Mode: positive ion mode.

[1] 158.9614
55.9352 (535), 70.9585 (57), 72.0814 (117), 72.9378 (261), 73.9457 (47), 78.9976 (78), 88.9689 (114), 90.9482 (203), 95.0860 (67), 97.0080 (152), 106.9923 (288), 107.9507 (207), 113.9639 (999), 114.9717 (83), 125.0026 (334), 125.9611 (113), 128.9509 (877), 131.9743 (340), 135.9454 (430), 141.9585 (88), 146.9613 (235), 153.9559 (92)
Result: Reads as inorganic or metal-containing ion. Confidence 0.80. RT 148 s.

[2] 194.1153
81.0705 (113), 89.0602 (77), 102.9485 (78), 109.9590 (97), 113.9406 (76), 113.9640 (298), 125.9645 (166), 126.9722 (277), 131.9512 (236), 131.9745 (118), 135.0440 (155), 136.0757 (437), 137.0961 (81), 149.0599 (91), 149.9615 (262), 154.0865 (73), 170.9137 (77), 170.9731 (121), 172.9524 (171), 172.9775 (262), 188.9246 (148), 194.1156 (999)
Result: Reads as inorganic or metal-containing ion. A better scan would help confirm this. Confidence 0.78. RT 149 s.

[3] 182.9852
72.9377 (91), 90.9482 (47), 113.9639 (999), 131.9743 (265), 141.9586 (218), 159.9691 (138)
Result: Reads as inorganic or metal-containing ion. Confidence 0.80. RT 150 s.

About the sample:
Source: Homo sapiens
Acquired on: Q Exactive
Study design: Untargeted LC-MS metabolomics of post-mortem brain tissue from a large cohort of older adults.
Sample metadata: material: brain tissue
Study: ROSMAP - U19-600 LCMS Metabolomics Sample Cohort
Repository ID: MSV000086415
